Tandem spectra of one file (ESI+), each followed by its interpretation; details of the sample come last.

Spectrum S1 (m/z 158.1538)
57.0704; 11 C4H9+ | 102.0914; 41 C5H12NO+ loss of C4H8 | 103.0948; 1 | 105.0700; 2 | 116.1070; 1 | 117.0698; 4 | 129.0699; 1 | 131.0856; 6 | 143.0858; 2 | 144.0934; 3 | 158.1540; 100 C9H20NO+ precursor
Annotation?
C9H20NO+; most likely C9H19NO as [M+H]+. No structure assigned. This scan alone may not settle the call. Elutes at 277 s.

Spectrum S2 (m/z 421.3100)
81.0700; 29 C6H9+ | 95.0854; 49 C7H11+ | 105.0699; 31 C8H9+ | 107.0856; 41 C8H11+ | 109.1012; 40 C8H13+ | 119.0853; 36 C9H11+ | 121.1012; 42 C9H13+ | 123.0551; 61 | 131.0855; 34 C10H11+ | 133.1012; 34 C10H13+ | 145.1014; 35 C11H13+ | 147.1167; 35 C11H15+ | 159.1169; 49 C12H15+ | 161.1325; 37 C12H17+ | 173.1322; 43 C13H17+ | 199.1480; 37 C15H19+ | 201.1641; 32 C15H21+ | 421.3120; 100 C29H41O2+ precursor
What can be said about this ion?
Ion formula C29H41O2+; adduct and structure open. Elutes at 281 s.

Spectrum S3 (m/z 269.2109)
67.0545; 47 C5H7+ | 69.0701; 24 C5H9+ | 81.0701; 79 C6H9+ | 83.0858; 19 C6H11+ | 93.0698; 27 C7H9+ | 95.0855; 98 C7H11+ | 107.0854; 23 C8H11+ | 109.1011; 73 C8H13+ | 121.1011; 59 C9H13+ | 133.1016; 17 C10H13+ | 143.0855; 22 C11H11+ | 145.1013; 47 C11H13+ | 157.1010; 27 | 195.1169; 46 | 209.1321; 17 | 211.1473; 23 | 251.1786; 100 | 251.2018; 42
Best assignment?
Ion formula C16H29O3+; adduct and structure open. Elutes at 281 s.

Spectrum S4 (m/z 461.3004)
69.0703; 19 C5H9+ | 84.0809; 100 C5H10N+ | 126.0220; 34 | 128.0703; 8 C6H10NO2+ | 130.0861; 43 C6H12NO2+ | 133.0649; 18 C9H9O+ | 159.1171; 14 C12H15+ | 208.0966; 16 C11H14NO3+ | 227.1427; 13 C16H19O+ | 274.1432; 83 C16H20NO3+ | 291.1701; 14 C16H23N2O3+ | 319.2412; 17 C24H31+ | 337.1759; 83 C17H25N2O5+ | 337.2518; 33 C24H33O+ | 375.2272; 23 C21H31N2O4+ loss of C5H10O | 393.2386; 56 C21H33N2O5+ loss of C5H8 | 405.2393; 15 C22H33N2O5+ loss of C4H8 | 461.3042; 27 C26H41N2O5+ precursor
Identity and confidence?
C26H41N2O5+; most likely C26H40N2O5 as [M+H]+. No structure assigned. Elutes at 282 s.

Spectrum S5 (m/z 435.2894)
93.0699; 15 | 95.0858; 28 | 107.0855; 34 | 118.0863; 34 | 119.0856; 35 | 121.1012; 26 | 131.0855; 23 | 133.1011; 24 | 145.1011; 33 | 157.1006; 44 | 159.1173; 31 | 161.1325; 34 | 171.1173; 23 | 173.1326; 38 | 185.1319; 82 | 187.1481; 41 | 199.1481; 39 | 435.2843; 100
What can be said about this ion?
Fragments with one fitting formula: 173.1326 C13H17+, 171.1173 C13H15+, 161.1325 C12H17+, 159.1173 C12H15+, 157.1006 C12H13+, 145.1011 C11H13+, 133.1011 C10H13+, 131.0855 C10H11+, 121.1012 C9H13+, 119.0856 C9H11+, 118.0863 C5H12NO2+, 107.0855 C8H11+, 95.0858 C7H11+, 93.0699 C7H9+. No confident formula. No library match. Elutes at 283 s.

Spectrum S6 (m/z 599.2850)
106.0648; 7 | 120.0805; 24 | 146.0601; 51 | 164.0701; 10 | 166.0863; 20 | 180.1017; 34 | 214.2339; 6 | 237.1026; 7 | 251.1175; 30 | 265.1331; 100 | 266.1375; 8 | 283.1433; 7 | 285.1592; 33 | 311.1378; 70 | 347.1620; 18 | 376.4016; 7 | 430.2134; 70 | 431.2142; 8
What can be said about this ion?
Fragments with one fitting formula: 120.0805 C8H10N+, 106.0648 C7H8N+. No confident formula. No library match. Elutes at 283 s.

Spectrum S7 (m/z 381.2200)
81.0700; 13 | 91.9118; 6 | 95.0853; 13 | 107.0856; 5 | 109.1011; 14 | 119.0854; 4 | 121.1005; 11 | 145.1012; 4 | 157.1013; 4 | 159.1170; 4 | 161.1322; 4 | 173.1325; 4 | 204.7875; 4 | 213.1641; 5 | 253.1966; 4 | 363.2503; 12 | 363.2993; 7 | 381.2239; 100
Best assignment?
Fragments with one fitting formula: 173.1325 C13H17+, 161.1322 C12H17+, 159.1170 C12H15+, 157.1013 C12H13+, 145.1012 C11H13+, 121.1005 C9H13+, 119.0854 C9H11+, 109.1011 C8H13+, 107.0856 C8H11+, 95.0853 C7H11+, 81.0700 C6H9+. No confident formula. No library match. Elutes at 284 s.

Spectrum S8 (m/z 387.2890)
81.0700; 25 C6H9+ | 95.0855; 28 C7H11+ | 105.0700; 20 C8H9+ | 107.0856; 26 C8H11+ | 115.0755; 19 C6H11O2+ | 119.0857; 20 C9H11+ | 121.1010; 19 C9H13+ | 133.1013; 28 C10H13+ | 145.1013; 27 C11H13+ | 147.1167; 24 C11H15+ | 157.1009; 18 C12H13+ | 159.1169; 30 C12H15+ | 199.1481; 22 C15H19+ | 337.2531; 18 C24H33O+ loss of CH6O2 | 351.2303; 19 | 369.2407; 45 | 369.2793; 100 C25H37O2+ loss of H2O | 387.2917; 21 C25H39O3+ precursor
Identity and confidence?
[M+H-2H2O]+ of C25H42O5; probably COC(=O)CCC(C)C1CCC2C3C(O)C(O)C4CC(O)CCC4(C)C3CCC12C or a near isomer. Likely class: Steroids and steroid derivatives. Elutes at 288 s.
Structure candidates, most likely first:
22% COC(=O)CCC(C)C1CCC2C3C(O)C(O)C4CC(O)CCC4(C)C3CCC12C as [M+H-2H2O]+
8% COC(=O)CCC(C)C1CCC2C3C(O)CC4(O)CC(O)CCC4(C)C3CCC12C as [M+H-2H2O]+
4% COC(=O)CCC(C)C1CCC2C3CC(=O)C4CC(O)CCC4(C)C3CCC12C as [M+H-H2O]+
66% none of these

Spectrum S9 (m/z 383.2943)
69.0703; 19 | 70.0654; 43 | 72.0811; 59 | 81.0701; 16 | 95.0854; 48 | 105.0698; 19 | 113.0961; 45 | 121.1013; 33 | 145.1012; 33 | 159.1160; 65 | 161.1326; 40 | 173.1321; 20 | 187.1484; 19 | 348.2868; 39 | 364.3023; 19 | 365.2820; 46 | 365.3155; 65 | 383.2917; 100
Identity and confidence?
Fragments with one fitting formula: 173.1321 C13H17+, 161.1326 C12H17+, 145.1012 C11H13+, 121.1013 C9H13+, 113.0961 C7H13O+, 105.0698 C8H9+, 95.0854 C7H11+, 81.0701 C6H9+, 72.0811 C4H10N+, 70.0654 C4H8N+, 69.0703 C5H9+. No confident formula. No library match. Elutes at 290 s.

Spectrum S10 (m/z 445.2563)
75.0265; 13 | 81.0698; 3 C6H9+ | 95.0855; 6 C7H11+ | 107.0859; 4 C8H11+ | 109.1011; 5 C8H13+ | 118.0861; 10 | 119.0856; 4 C9H11+ | 121.1012; 4 C9H13+ | 131.0859; 4 C10H11+ | 145.1010; 3 C11H13+ | 148.0731; 7 | 159.1165; 4 C12H15+ | 202.0838; 19 | 203.0872; 6 | 315.1675; 4 | 316.1715; 5 | 427.2474; 4 | 445.2546; 100 C24H38NaO6+ precursor
Identity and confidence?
Ion formula probably C24H38NaO6+. This scan alone may not settle the call. Elutes at 292 s.

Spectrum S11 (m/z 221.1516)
79.0542; 7 C6H7+ | 81.0700; 13 C6H9+ | 93.0700; 16 C7H9+ | 95.0856; 14 C7H11+ | 105.0700; 13 C8H9+ | 107.0855; 14 C8H11+ | 109.1011; 9 C8H13+ | 119.0854; 24 C9H11+ | 121.1011; 10 C9H13+ | 123.0802; 6 C8H11O+ loss of C4H11NaO | 133.1015; 22 C10H13+ loss of C2H9NaO2 | 147.1169; 19 C11H15+ loss of CH7NaO2 | 159.1166; 8 | 161.1325; 32 C12H17+ loss of H5NaO2 | 175.1483; 52 | 185.1326; 13 | 203.1435; 25 | 221.1525; 100 C12H22NaO2+ precursor
What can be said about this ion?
Ion formula probably C12H22NaO2+. Another ion of the same compound would help confirm this. Elutes at 299 s.

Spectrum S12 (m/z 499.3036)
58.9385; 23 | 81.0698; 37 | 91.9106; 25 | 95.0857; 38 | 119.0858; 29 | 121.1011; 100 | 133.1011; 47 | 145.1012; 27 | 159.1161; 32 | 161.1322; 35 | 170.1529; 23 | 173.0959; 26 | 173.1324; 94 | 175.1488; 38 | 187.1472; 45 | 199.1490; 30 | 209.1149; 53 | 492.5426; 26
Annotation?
Fragments with one fitting formula: 173.1324 C13H17+, 161.1322 C12H17+, 145.1012 C11H13+, 133.1011 C10H13+, 121.1011 C9H13+, 119.0858 C9H11+, 95.0857 C7H11+, 81.0698 C6H9+. No confident formula. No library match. Elutes at 304 s.

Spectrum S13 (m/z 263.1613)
69.0703; 5 C5H9+ | 81.0700; 24 C6H9+ | 93.0699; 17 C7H9+ | 95.0855; 29 C7H11+ | 107.0854; 17 C8H11+ | 109.1012; 8 C8H13+ | 119.0856; 7 C9H11+ | 121.1010; 17 C9H13+ | 131.0854; 5 C10H11+ | 133.1012; 6 C10H13+ | 135.1173; 7 C10H15+ | 147.1171; 4 C11H15+ | 149.1320; 7 C11H17+ | 161.1325; 4 C12H17+ | 199.1485; 4 | 245.1538; 5 | 245.2263; 5 | 263.1610; 100 C14H24NaO3+ precursor
Best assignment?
Ion formula probably C14H24NaO3+. Elutes at 307 s.

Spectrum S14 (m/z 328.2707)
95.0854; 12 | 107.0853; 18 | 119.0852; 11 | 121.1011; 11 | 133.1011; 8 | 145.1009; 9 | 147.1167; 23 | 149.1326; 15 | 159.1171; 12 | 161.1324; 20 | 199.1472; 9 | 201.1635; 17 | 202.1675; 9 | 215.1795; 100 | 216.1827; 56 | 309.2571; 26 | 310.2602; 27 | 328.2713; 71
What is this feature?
Ion formula probably C23H35O+. The selected precursor is its M+1 isotope peak. Elutes at 307 s.

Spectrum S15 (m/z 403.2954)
67.0545; 23 C5H7+ | 69.0703; 12 C5H9+ | 72.0810; 14 C4H10N+ | 81.0701; 21 C6H9+ | 109.1011; 10 C8H13+ | 114.0913; 51 C6H12NO+ | 129.0699; 10 C10H9+ | 131.1179; 27 C6H15N2O+ | 147.0802; 24 C10H11O+ | 151.0752; 11 C9H11O2+ | 163.0755; 19 C10H11O2+ | 175.0754; 28 C11H11O2+ | 175.1116; 9 C12H15O+ | 245.1897; 17 C17H25O+ | 255.1743; 10 C18H23O+ | 273.1847; 19 C18H25O2+ | 344.2581; 24 C22H34NO2+ loss of C2H5NO | 403.2954; 100 C24H39N2O3+ precursor
Annotation?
Ion formula probably C24H39N2O3+. Elutes at 315 s.

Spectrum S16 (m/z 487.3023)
85.0285; 7 C4H5O2+ | 95.0857; 16 C7H11+ | 97.0650; 5 C6H9O+ | 107.0856; 6 C8H11+ | 119.0854; 8 C9H11+ | 121.1014; 7 C9H13+ | 149.0963; 6 C10H13O+ | 161.1317; 6 C12H17+ | 175.1482; 6 C13H19+ | 443.3122; 100 C26H44NaO4+ loss of CO2 | 444.3130; 6 | 445.2916; 35 C25H42NaO5+ loss of C2H2O | 446.2959; 41
Which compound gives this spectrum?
Ion formula probably C27H44NaO6+. Elutes at 316 s.

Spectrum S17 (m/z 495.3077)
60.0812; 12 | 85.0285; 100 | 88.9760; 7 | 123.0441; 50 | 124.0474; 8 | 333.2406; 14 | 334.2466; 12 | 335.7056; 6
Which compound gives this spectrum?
Fragments with one fitting formula: 123.0441 C7H7O2+, 85.0285 C4H5O2+, 60.0812 C3H10N+. No confident formula. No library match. Elutes at 317 s.

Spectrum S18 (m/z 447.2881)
95.0854; 19 C7H11+ | 107.0855; 19 C8H11+ | 109.1012; 8 C8H13+ | 119.0858; 23 C9H11+ | 131.0858; 10 C10H11+ | 145.1012; 10 C11H13+ | 157.1016; 21 C12H13+ | 159.1172; 20 C12H15+ | 161.1331; 9 C12H17+ | 171.1170; 17 C13H15+ | 173.1322; 10 C13H17+ | 187.1483; 8 C14H19+ | 197.1328; 19 C15H17+ | 199.1482; 7 C15H19+ | 215.1432; 7 C15H19O+ | 229.1593; 9 C16H21O+ | 429.2835; 24 | 447.2898; 100 C30H39O3+ precursor
Annotation?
Ion formula probably C30H39O3+. This scan alone may not settle the call. Elutes at 324 s.

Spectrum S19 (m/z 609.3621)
67.0766; 6 | 71.9025; 6 | 160.9390; 6 | 180.1014; 50 C10H14NO2+ | 194.1175; 100 C11H16NO2+ | 303.1686; 13 | 576.6757; 8
Which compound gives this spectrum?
C34H49N4O6+; most likely C34H48N4O6 as [M+H]+. No structure assigned. Elutes at 327 s.

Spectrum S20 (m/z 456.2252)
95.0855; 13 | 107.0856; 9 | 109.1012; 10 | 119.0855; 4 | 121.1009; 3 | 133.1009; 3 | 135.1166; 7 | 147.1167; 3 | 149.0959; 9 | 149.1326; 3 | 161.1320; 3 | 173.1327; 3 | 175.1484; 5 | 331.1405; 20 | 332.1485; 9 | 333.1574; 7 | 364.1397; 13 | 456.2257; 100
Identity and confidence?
Fragments with one fitting formula: 173.1327 C13H17+, 161.1320 C12H17+, 149.1326 C11H17+, 149.0959 C10H13O+, 147.1167 C11H15+, 135.1166 C10H15+, 133.1009 C10H13+, 121.1009 C9H13+, 119.0855 C9H11+, 109.1012 C8H13+, 107.0856 C8H11+, 95.0855 C7H11+. No confident formula. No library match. Elutes at 330 s.

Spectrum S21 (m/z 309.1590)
67.0545; 2 C5H7+ | 81.0701; 2 C6H9+ | 95.0855; 5 C7H11+ | 107.0857; 3 C8H11+ | 130.0650; 3 C9H8N+ | 145.1012; 7 C11H13+ | 147.1167; 2 C11H15+ | 149.1326; 2 C11H17+ | 160.0754; 3 C10H10NO+ | 199.1476; 2 C15H19+ | 213.1632; 2 C16H21+ loss of C3N2O2 | 235.1225; 9 C16H15N2+ loss of C3H6O2 | 236.1301; 3 C16H16N2+• | 249.1390; 4 C17H17N2+ loss of C2H4O2 | 277.1343; 14 C18H17N2O+ loss of CH4O | 277.2136; 2 | 294.1360; 5 C18H18N2O2+• | 309.1593; 100 C19H21N2O2+ precursor
Which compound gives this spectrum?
C19H21N2O2+; most likely C19H20N2O2 as [M+H]+. No structure assigned. Elutes at 330 s.

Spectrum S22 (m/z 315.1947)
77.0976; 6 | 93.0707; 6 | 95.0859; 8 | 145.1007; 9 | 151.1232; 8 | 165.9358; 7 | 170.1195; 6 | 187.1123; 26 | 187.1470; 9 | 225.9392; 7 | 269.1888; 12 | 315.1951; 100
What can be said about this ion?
C20H27O3+; most likely C20H26O3 as [M+H]+. No structure assigned. Elutes at 331 s.

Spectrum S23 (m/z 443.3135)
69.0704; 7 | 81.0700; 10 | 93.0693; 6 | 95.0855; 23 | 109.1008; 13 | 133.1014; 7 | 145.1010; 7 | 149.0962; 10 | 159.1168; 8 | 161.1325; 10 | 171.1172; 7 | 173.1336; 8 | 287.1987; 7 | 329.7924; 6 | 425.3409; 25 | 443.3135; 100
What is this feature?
Fragments with one fitting formula: 171.1172 C13H15+, 161.1325 C12H17+, 159.1168 C12H15+, 149.0962 C10H13O+, 145.1010 C11H13+, 133.1014 C10H13+, 109.1008 C8H13+, 95.0855 C7H11+, 93.0693 C7H9+, 81.0700 C6H9+, 69.0704 C5H9+. No confident formula. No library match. Elutes at 335 s.

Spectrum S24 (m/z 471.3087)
95.0856; 13 C7H11+ | 105.0701; 7 C8H9+ | 107.0852; 8 C8H11+ | 109.1014; 10 C8H13+ | 119.0856; 22 C9H11+ | 121.1009; 13 C9H13+ | 133.1011; 10 C10H13+ | 145.1014; 8 C11H13+ | 147.1164; 11 C11H15+ | 159.1173; 12 C12H15+ | 161.1325; 9 C12H17+ | 173.1327; 10 C13H17+ | 183.1177; 7 C14H15+ | 185.1327; 24 C14H17+ | 187.1481; 9 C14H19+ | 435.2873; 8 | 453.2985; 9 C29H41O4+ loss of H2O | 471.3084; 100 C29H43O5+ precursor
Annotation?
Ion formula probably C29H43O5+. Elutes at 336 s.
Structure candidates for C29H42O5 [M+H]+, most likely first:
14% C=C1CCC23CCC4(C)C5(C)CCC6C(C)(CO)C(O)CCC6(C)C5C5OC5C4(OC2=O)C3C1
86% none of these

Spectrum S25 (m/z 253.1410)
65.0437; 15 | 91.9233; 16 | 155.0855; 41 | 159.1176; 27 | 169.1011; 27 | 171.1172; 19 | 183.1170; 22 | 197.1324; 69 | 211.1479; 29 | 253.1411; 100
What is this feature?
No confident formula. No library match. Elutes at 340 s.

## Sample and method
Species: Mus musculus
MS platform: Q Exactive
Setting: chronic disruption of rhythms
Treatment: vehicle (borate-buffered saline)
Material: feces
Strain: C57BL/6N
Method: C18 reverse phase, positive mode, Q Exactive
Latitude and longitude as deposited: 40.10 N, 107.25 W
Social defeat: SHC
Time: day 48
Data set: ONR Primary - Stool
